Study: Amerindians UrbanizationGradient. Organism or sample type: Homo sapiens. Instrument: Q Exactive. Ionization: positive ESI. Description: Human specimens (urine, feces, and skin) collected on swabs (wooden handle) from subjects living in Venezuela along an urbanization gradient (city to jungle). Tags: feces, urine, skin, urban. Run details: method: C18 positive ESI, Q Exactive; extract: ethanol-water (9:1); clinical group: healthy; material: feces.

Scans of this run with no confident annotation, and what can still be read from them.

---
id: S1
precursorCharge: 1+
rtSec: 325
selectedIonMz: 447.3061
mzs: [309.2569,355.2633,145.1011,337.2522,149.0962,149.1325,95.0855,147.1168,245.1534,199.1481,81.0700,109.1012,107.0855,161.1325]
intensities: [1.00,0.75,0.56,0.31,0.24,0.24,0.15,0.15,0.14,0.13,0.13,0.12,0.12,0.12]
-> Small ions: 161.1325 C12H17+, 149.1325 C11H17+, 147.1168 C11H15+, 145.1011 C11H13+, 109.1012 C8H13+, 107.0855 C8H11+, 95.0855 C7H11+, 81.0700 C6H9+. No confident formula. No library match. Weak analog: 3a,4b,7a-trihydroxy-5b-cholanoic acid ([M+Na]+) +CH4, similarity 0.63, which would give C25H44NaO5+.

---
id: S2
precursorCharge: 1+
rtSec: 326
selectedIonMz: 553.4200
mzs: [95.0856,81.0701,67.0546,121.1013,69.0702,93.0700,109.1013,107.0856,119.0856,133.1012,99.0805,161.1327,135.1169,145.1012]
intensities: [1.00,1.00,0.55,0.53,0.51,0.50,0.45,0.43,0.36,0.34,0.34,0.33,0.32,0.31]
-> Ion formula probably C36H57O4+. This ion alone may not settle the call.
Peak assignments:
  67.0546 = C5H7+
  69.0702 = C5H9+
  81.0701 = C6H9+
  93.0700 = C7H9+
  95.0856 = C7H11+
  99.0805 = C6H11O+
  107.0856 = C8H11+
  109.1013 = C8H13+
  119.0856 = C9H11+
  133.1012 = C10H13+
  135.1169 = C10H15+
  145.1012 = C11H13+
  161.1327 = C12H17+

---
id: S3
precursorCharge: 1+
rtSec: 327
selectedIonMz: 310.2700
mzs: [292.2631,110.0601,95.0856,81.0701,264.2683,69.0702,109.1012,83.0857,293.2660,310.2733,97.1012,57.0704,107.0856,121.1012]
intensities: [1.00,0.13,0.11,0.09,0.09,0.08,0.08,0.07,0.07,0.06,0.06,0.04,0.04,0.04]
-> Small ions: 109.1012 C8H13+, 97.1012 C7H13+, 95.0856 C7H11+, 83.0857 C6H11+, 81.0701 C6H9+, 69.0702 C5H9+. No confident formula. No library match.

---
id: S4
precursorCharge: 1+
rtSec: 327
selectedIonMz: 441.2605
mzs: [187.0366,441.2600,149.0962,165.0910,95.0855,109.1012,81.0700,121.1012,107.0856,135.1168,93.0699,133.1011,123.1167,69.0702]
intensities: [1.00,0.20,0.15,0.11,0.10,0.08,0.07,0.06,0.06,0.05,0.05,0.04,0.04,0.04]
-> Ion C25H38NaO5+, likely [M+Na]+ of C25H38O5; structure open.
Peak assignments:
  81.0700 = C6H9+
  93.0699 = C7H9+
  95.0855 = C7H11+
  107.0856 = C8H11+
  109.1012 = C8H13+
  133.1011 = C10H13+
  135.1168 = C10H15+
  149.0962 = C10H13O+
  165.0910 = C10H13O2+
  187.0366 = C9H8NaO3+
  441.2600 = C25H38NaO5+ (precursor)

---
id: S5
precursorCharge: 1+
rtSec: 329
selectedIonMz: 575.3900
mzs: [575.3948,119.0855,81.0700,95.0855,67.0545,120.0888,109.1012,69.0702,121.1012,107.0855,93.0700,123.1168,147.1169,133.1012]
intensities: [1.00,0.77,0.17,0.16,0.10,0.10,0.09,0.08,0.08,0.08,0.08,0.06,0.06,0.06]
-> Small ions: 147.1169 C11H15+, 133.1012 C10H13+, 123.1168 C9H15+, 119.0855 C9H11+, 109.1012 C8H13+, 107.0855 C8H11+, 95.0855 C7H11+, 93.0700 C7H9+, 81.0700 C6H9+, 69.0702 C5H9+, 67.0545 C5H7+. Formula candidates: C34H55O7+ (score 0.36, explains 95%); C41H51O2+ (score 0.24, explains 95%); C29H55N2O9+ (score 0.24, explains 100%). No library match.

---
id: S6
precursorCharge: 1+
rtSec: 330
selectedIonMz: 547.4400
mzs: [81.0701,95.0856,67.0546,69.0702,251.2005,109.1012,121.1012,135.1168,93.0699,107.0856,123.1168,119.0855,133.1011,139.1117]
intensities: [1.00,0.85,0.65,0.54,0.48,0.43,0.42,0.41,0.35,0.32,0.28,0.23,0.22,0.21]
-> Small ions: 135.1168 C10H15+, 133.1011 C10H13+, 123.1168 C9H15+, 119.0855 C9H11+, 109.1012 C8H13+, 107.0856 C8H11+, 95.0856 C7H11+, 93.0699 C7H9+, 81.0701 C6H9+, 69.0702 C5H9+, 67.0546 C5H7+. Formula candidates: C31H63O5S+ (score 0.08, explains 100%). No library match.

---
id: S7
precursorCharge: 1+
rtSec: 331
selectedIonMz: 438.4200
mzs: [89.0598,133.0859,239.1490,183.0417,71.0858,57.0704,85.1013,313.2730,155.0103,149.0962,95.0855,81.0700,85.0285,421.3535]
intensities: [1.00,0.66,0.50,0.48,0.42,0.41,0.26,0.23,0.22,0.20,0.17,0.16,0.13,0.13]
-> Small ions: 95.0855 C7H11+, 89.0598 C4H9O2+, 85.1013 C6H13+, 85.0285 C4H5O2+, 81.0700 C6H9+, 71.0858 C5H11+, 57.0704 C4H9+. No confident formula. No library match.

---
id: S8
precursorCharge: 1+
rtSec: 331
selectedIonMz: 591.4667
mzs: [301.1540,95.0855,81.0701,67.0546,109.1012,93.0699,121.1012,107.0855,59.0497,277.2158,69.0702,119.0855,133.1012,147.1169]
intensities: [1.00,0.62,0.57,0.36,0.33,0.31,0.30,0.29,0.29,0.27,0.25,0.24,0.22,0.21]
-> Small ions: 147.1169 C11H15+, 133.1012 C10H13+, 119.0855 C9H11+, 109.1012 C8H13+, 107.0855 C8H11+, 95.0855 C7H11+, 93.0699 C7H9+, 81.0701 C6H9+, 69.0702 C5H9+, 67.0546 C5H7+, 59.0497 C3H7O+. No confident formula. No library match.

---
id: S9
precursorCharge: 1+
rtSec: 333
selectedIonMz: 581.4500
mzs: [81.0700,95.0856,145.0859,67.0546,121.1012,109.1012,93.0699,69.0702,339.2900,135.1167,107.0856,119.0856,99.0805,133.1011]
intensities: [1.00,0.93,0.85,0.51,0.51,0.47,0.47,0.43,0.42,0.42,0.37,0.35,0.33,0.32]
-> Small ions: 135.1167 C10H15+, 133.1011 C10H13+, 119.0856 C9H11+, 109.1012 C8H13+, 107.0856 C8H11+, 95.0856 C7H11+, 93.0699 C7H9+, 81.0700 C6H9+, 69.0702 C5H9+, 67.0546 C5H7+. Formula candidates: C33H61N2O6+ (score 0.10, explains 100%). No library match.

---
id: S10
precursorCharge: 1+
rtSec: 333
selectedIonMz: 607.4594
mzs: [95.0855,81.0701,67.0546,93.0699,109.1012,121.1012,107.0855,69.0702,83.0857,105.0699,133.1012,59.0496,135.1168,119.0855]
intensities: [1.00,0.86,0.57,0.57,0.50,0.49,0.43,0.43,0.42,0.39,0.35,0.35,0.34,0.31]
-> Small ions: 135.1168 C10H15+, 133.1012 C10H13+, 119.0855 C9H11+, 109.1012 C8H13+, 107.0855 C8H11+, 105.0699 C8H9+, 95.0855 C7H11+, 93.0699 C7H9+, 83.0857 C6H11+, 81.0701 C6H9+, 69.0702 C5H9+, 67.0546 C5H7+, 59.0496 C3H7O+. Formula candidates: C36H63O7+ (score 0.23, explains 100%). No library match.

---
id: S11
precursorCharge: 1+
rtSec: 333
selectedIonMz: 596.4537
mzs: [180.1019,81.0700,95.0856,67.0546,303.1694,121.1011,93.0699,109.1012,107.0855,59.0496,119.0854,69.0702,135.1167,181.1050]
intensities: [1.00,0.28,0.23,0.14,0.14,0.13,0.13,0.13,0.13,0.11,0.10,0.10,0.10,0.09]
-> Ion formula probably C34H62NO7+.
Peak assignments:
  59.0496 = C3H7O+
  67.0546 = C5H7+
  69.0702 = C5H9+
  81.0700 = C6H9+
  93.0699 = C7H9+
  95.0856 = C7H11+
  107.0855 = C8H11+
  109.1012 = C8H13+
  119.0854 = C9H11+
  135.1167 = C10H15+
  180.1019 = C10H14NO2+

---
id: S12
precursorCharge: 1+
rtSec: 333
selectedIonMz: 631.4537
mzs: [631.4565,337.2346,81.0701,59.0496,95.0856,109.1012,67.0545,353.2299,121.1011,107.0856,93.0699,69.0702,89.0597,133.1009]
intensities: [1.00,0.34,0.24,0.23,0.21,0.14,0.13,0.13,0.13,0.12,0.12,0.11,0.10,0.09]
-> Small ions: 133.1009 C10H13+, 109.1012 C8H13+, 107.0856 C8H11+, 95.0856 C7H11+, 93.0699 C7H9+, 89.0597 C4H9O2+, 81.0701 C6H9+, 69.0702 C5H9+, 67.0545 C5H7+, 59.0496 C3H7O+. Formula candidates: C36H64NaO7+ (score 0.12, explains 100%). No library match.

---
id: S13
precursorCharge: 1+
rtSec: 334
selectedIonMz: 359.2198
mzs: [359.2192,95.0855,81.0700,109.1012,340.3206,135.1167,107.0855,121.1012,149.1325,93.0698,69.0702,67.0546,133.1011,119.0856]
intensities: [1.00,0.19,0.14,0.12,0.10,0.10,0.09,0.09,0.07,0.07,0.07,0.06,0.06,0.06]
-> Ion C20H32NaO4+, likely [M+Na]+ of C20H32O4; structure open. This ion alone may not settle the call.
Peak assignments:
  67.0546 = C5H7+
  69.0702 = C5H9+
  81.0700 = C6H9+
  93.0698 = C7H9+
  95.0855 = C7H11+
  107.0855 = C8H11+
  109.1012 = C8H13+
  119.0856 = C9H11+
  133.1011 = C10H13+
  135.1167 = C10H15+
  149.1325 = C11H17+
  359.2192 = C20H32NaO4+ (precursor)

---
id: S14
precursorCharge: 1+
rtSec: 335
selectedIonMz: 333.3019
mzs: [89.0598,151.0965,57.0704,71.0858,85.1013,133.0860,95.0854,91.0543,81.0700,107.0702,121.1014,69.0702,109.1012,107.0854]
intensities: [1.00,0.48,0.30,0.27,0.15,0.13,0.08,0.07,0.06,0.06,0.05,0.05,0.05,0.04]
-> [M+H]+ of C19H40O4; a weak lead is 2-[2-(2-tridecoxyethoxy)ethoxy]ethanol, CCCCCCCCCCCCCOCCOCCOCCO or something close to it.
Structure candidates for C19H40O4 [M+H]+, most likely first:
  2-[2-(2-tridecoxyethoxy)ethoxy]ethanol, CCCCCCCCCCCCCOCCOCCOCCO (0.62)
  2-[2-[2-(11-methyldodecoxy)ethoxy]ethoxy]ethanol, CC(C)CCCCCCCCCCOCCOCCOCCO (0.04)
  none of these (0.34)
Peak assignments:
  57.0704 = C4H9+
  69.0702 = C5H9+
  71.0858 = C5H11+
  81.0700 = C6H9+
  85.1013 = C6H13+
  91.0543 = C7H7+
  95.0854 = C7H11+
  107.0702 = C4H11O3+
  107.0854 = C8H11+
  109.1012 = C8H13+
  151.0965 = C6H15O4+ (C13H26 lost)

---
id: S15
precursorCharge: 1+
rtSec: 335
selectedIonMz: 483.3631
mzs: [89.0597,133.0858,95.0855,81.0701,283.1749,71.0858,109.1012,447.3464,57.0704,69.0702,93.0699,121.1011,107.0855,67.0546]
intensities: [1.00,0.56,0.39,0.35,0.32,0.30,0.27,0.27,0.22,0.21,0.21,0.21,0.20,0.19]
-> Small ions: 109.1012 C8H13+, 107.0855 C8H11+, 95.0855 C7H11+, 93.0699 C7H9+, 89.0597 C4H9O2+, 81.0701 C6H9+, 71.0858 C5H11+, 69.0702 C5H9+, 67.0546 C5H7+, 57.0704 C4H9+. No confident formula. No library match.
